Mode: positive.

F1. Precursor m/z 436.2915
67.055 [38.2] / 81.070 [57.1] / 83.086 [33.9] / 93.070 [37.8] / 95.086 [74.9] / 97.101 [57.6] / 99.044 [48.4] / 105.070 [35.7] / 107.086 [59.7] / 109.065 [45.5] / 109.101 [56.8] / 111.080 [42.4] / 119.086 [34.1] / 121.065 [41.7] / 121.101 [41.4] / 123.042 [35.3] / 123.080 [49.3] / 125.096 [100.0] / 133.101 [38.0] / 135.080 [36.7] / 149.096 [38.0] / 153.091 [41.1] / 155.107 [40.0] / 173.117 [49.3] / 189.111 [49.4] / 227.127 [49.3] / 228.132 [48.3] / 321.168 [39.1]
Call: Peaks explained: 125.096 C8H13O+, 109.101 C8H13+, 107.086 C8H11+, 97.101 C7H13+, 95.086 C7H11+, 81.070 C6H9+. C21H42NO8+; most likely C21H38O8 as [M+NH4]+. No structure assigned. Confidence 0.88. RT = 2.8 min

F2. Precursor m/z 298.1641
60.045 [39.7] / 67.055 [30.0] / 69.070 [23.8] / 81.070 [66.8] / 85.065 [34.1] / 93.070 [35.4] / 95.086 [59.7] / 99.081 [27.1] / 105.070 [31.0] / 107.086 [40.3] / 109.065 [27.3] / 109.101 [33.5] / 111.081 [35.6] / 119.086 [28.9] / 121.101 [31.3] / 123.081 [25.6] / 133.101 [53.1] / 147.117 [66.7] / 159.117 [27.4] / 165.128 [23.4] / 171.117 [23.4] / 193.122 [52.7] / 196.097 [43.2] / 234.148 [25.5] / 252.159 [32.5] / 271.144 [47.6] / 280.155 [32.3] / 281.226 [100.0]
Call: Precursor loses H2O to 280.155, CH2O2 to 252.159, CH2O2 + H2O to 234.148, C8H13NO5 to 95.086. Fragments: 147.117 C11H15+, 95.086 C7H11+, 81.070 C6H9+. Best ion formula, uncertain: C15H24NO5+. Confidence 0.83. RT = 2.9 min

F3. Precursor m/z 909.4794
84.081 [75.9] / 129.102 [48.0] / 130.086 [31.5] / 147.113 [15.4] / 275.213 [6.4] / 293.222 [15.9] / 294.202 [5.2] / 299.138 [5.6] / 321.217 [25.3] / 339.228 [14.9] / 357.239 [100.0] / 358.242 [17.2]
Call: Low-mass fragments fit 147.113 C6H15N2O2+, 84.081 C5H10N+. Often a marker: 84.081 (lysine or pipecolate immonium); isomers are possible. RT = 2.7 min

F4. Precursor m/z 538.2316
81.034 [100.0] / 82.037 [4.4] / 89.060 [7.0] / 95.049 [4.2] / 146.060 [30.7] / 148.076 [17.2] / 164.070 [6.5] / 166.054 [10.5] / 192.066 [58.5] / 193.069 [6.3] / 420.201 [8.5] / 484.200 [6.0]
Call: Low-mass fragments fit 89.060 C4H9O2+, 81.034 C5H5O+. RT = 2.8 min

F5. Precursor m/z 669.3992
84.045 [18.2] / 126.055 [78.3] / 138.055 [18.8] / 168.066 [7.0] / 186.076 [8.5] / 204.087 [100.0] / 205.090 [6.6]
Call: Fragment formulas: 204.087 C8H14NO5+, 126.055 C6H8NO2+. Best ion formula, uncertain: C34H57N2O11+. Confidence 0.65. RT = 2.9 min.
Ranked candidates for C34H56N2O11 [M+H]+: CC(=O)NC1C(OC2CCC3(C)C(C2)CC(O)C2C3CC(O)C3(C)C(C(C)CCC(=O)NCC(=O)O)CCC23)OC(CO)C(O)C1O (16%); other (84%)

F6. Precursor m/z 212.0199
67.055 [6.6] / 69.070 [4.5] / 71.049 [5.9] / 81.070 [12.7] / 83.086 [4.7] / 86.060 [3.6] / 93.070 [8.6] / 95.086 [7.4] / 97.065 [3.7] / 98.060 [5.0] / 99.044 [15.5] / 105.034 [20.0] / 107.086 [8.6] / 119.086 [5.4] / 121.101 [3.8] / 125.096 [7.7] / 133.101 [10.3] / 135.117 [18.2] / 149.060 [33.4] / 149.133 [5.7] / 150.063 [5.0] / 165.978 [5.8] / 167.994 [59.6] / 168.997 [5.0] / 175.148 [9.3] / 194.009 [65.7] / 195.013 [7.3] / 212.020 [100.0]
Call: Precursor loses H2O to 194.009. Fragments: 194.009 C9H8NS2+, 167.994 C7H6NS2+, 105.034 C7H5O+. C9H10NOS2+; most likely C9H9NOS2 as [M+H]+. No structure assigned. Confidence 0.81. RT = 2.9 min.
Ranked candidates for C9H9NOS2 [M+H]+: 2-(1,3-benzothiazol-2-ylsulfanyl)ethanol, OCCSc1nc2ccccc2s1 (49%); 1-(1,3-benzothiazol-2-ylsulfanyl)ethanol, CC(O)Sc1nc2ccccc2s1 (4%); other (47%)

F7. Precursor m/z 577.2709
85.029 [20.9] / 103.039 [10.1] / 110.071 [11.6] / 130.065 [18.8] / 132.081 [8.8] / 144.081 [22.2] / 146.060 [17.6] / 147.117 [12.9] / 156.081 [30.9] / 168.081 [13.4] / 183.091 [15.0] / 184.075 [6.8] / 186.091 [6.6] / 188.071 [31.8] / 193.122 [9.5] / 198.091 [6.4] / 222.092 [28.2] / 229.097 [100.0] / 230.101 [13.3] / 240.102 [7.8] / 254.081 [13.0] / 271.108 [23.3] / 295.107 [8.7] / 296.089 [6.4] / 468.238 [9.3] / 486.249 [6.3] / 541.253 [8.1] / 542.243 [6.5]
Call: Low-mass fragments fit 156.081 C11H10N+, 144.081 C10H10N+, 85.029 C4H5O2+. RT = 3.1 min

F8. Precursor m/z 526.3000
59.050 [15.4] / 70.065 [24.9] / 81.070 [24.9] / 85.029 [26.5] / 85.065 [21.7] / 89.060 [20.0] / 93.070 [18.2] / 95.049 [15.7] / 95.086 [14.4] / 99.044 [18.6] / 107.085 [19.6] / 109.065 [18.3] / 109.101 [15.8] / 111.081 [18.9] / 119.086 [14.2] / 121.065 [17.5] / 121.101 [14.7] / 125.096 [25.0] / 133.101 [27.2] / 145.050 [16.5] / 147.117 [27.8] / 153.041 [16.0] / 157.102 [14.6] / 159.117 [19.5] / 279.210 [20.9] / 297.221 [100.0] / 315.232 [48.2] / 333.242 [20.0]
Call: Assigned ions: 315.232 C21H31O2+, 297.221 C21H29O+. Best ion formula, uncertain: C27H44NO9+. Class: Steroids and steroid derivatives. Confidence 0.59. RT = 2.8 min

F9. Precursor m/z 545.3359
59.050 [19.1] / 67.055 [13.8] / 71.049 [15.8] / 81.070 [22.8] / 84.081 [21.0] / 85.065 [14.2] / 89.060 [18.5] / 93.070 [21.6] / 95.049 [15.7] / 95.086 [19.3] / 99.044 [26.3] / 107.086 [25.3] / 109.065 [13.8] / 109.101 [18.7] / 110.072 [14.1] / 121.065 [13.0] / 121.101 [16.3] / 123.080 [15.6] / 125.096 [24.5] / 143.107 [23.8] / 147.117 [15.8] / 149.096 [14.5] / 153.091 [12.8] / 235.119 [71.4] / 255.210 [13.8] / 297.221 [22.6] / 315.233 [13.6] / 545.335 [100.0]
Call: Low-mass fragments fit 143.107 C8H15O2+, 107.086 C8H11+, 81.070 C6H9+. Candidate ion formulas, none certain: C27H50N2O7P+ 0.10. RT = 2.9 min

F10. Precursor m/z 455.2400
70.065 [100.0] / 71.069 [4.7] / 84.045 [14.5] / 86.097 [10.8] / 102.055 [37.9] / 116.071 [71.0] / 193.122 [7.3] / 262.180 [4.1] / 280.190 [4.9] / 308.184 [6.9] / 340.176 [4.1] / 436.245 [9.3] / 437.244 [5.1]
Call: Low-mass fragments fit 116.071 C5H10NO2+, 102.055 C4H8NO2+, 70.065 C4H8N+. Often a marker: 70.065 (proline immonium); isomers are possible. Candidate ion formulas, none certain: C22H35N2O8+ 0.15. RT = 3.0 min

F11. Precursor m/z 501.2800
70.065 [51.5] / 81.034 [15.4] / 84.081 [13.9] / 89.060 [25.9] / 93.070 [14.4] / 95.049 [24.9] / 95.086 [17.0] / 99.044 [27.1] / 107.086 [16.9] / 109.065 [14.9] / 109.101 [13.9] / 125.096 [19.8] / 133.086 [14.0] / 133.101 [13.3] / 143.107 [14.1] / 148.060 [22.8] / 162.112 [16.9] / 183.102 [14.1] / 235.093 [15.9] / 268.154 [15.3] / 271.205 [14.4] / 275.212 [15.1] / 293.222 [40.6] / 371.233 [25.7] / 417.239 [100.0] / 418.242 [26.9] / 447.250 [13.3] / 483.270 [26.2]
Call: Precursor loses H2O to 483.270, 3 H2O to 447.250. Peaks explained: 417.239 C23H33N2O5+, 293.222 C17H29N2O2+, 70.065 C4H8N+. Best ion formula, uncertain: C24H41N2O9+. Confidence 0.63. RT = 2.8 min

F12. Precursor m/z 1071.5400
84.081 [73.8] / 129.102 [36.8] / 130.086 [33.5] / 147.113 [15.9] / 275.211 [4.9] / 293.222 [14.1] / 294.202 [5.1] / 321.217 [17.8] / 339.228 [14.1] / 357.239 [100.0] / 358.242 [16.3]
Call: Low-mass fragments fit 147.113 C6H15N2O2+, 84.081 C5H10N+. Often a marker: 84.081 (lysine or pipecolate immonium); isomers are possible. RT = 2.7 min

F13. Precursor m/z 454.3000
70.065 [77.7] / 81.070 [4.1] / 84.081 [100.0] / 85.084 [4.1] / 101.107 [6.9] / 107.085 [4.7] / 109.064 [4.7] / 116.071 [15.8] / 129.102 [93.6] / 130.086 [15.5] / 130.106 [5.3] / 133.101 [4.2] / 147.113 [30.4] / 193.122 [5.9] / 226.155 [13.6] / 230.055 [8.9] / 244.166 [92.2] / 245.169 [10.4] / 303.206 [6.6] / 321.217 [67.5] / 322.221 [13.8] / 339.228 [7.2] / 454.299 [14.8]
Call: Low-mass fragments fit 147.113 C6H15N2O2+, 84.081 C5H10N+, 70.065 C4H8N+. Often a marker: 84.081 (lysine or pipecolate immonium), 70.065 (proline immonium); isomers are possible. RT = 2.7 min

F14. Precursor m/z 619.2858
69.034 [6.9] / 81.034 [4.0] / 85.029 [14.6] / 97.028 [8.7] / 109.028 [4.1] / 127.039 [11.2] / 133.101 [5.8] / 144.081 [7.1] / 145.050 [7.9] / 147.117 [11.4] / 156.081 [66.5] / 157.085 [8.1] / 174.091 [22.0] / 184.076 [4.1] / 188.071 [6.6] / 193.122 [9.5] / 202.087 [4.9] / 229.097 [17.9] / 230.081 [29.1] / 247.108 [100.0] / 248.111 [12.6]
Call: Low-mass fragments fit 156.081 C11H10N+, 147.117 C11H15+, 85.029 C4H5O2+. RT = 3.1 min

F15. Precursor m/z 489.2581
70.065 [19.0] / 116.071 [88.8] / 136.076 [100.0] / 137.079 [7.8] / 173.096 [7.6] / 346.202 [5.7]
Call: Low-mass fragments fit 116.071 C5H10NO2+, 70.065 C4H8N+. Often a marker: 70.065 (proline immonium); isomers are possible. RT = 3.2 min

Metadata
Source: Homo sapiens
MS platform: Q Exactive
Sample metadata: method: C18 reverse phase, positive ESI, Q Exactive; extract: ethanol-water (9:1); time: day 14; material: feces
Accession: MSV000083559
